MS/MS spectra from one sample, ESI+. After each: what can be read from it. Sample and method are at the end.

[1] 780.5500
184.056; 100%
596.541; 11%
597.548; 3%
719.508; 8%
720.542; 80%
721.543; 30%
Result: Ion formula probably C44H79NO8P+. It comes off at 17.6 min.

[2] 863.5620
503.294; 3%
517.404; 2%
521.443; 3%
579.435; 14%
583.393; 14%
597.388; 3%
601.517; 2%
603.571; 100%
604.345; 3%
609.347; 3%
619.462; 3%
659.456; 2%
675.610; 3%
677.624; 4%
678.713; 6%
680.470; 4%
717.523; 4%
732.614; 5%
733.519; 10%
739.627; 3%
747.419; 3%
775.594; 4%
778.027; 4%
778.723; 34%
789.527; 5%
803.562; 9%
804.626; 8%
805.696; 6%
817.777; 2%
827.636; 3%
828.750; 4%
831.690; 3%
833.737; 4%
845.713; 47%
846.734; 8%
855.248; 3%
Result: Ion C45H84O13P+, likely [M+H]+ of C45H83O13P; structure open. This scan alone may not settle the call. It comes off at 17.3 min.
Peaks:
- 579.435: C31H64O7P+
- 583.393: C29H60O9P+
- 603.571: C40H75O3+
- 717.523: C36H78O11P+
- 733.519: C36H78O12P+
- 789.527: C42H78O11P+

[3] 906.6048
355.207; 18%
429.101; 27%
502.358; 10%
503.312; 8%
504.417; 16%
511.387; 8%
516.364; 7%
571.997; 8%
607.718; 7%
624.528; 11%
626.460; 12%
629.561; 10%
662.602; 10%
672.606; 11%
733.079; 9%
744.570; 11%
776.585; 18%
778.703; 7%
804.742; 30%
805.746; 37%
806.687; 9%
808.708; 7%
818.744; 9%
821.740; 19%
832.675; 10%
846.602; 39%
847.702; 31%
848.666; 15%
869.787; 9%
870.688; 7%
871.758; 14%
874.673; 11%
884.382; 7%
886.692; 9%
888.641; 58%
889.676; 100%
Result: Ion formula probably C47H89NO13P+. This ion alone may not settle the call. It comes off at 17.8 min.

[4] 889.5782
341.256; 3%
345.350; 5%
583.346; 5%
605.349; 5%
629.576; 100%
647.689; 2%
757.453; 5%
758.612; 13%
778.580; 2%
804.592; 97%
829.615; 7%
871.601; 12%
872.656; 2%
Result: Ion formula probably C47H86O13P+. This scan alone may not settle the call. It comes off at 17.9 min.

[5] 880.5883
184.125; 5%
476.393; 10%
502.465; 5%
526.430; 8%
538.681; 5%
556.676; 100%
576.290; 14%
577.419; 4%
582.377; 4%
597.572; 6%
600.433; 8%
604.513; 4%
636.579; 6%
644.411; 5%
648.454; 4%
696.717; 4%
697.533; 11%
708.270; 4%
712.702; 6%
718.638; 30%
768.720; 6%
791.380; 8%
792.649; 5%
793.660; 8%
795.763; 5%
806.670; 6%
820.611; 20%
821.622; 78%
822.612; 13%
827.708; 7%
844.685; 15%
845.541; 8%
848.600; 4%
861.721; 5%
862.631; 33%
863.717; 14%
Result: Ion formula probably C45H87NO13P+. This scan alone may not settle the call. It comes off at 17.3 min.

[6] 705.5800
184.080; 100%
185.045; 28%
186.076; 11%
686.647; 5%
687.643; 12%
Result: Ion formula probably C40H82O7P+. This scan alone may not settle the call. Some main peaks are unassigned, so the spectrum may be mixed. It comes off at 18.5 min.

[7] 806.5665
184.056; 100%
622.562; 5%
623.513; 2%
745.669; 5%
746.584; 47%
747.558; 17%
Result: Ion formula probably C46H81NO8P+. Some main peaks are unassigned, so the spectrum may be mixed. It comes off at 17.9 min.

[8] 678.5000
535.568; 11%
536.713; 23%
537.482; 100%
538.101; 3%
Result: Ion formula probably C44H69ClNO2+. This scan alone may not settle the call. It comes off at 18.1 min.

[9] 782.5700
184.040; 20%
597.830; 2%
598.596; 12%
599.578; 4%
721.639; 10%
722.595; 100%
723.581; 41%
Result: Ion formula probably C44H81NO8P+. This scan alone may not settle the call. It comes off at 19.2 min.

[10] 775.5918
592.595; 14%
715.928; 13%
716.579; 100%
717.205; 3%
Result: Ion formula probably C42H84N2O8P+. This scan alone may not settle the call. It comes off at 19.5 min.

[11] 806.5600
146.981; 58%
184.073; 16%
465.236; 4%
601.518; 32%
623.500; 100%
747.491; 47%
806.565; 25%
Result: Ion formula probably C44H82NNaO8P+. Class: Glycerophospholipids. This scan alone may not settle the call. It comes off at 19.4 min.
Peaks:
- 146.981: C2H5NaO4P+
- 747.491: C41H73NaO8P+
- 806.565: C44H82NNaO8P+ (precursor)

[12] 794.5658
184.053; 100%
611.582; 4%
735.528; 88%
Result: Ion formula probably C45H81NO8P+. It comes off at 18.0 min.

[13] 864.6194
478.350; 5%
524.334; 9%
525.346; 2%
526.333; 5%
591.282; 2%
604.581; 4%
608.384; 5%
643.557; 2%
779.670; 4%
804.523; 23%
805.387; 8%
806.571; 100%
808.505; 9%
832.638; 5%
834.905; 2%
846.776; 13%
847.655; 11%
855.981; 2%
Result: Ion formula probably C46H90NO11S+. This scan alone may not settle the call. Some main peaks are unassigned, so the spectrum may be mixed. It comes off at 17.4 min.

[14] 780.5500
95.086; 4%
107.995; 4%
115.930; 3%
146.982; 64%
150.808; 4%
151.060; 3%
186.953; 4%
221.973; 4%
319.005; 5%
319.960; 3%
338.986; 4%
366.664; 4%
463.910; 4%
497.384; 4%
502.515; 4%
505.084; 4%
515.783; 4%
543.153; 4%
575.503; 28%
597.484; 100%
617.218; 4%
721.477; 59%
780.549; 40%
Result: Ion C42H80NNaO8P+, likely [M+Na]+ of C42H80NO8P; structure open. Class: Glycerophospholipids. It comes off at 19.0 min.
Peaks:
- 95.086: C7H11+
- 146.982: C2H5NaO4P+
- 575.503: C37H67O4+
- 721.477: C39H71NaO8P+
- 780.549: C42H80NNaO8P+ (precursor)

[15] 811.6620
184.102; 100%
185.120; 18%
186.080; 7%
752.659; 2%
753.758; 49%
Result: Ion formula probably C47H92N2O6P+. This scan alone may not settle the call. It comes off at 19.4 min.

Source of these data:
Mass spectrometer: LTQ Velos ETD
Method: LC-MS/MS lipidomics, positive mode
Run type: pooled QC
Data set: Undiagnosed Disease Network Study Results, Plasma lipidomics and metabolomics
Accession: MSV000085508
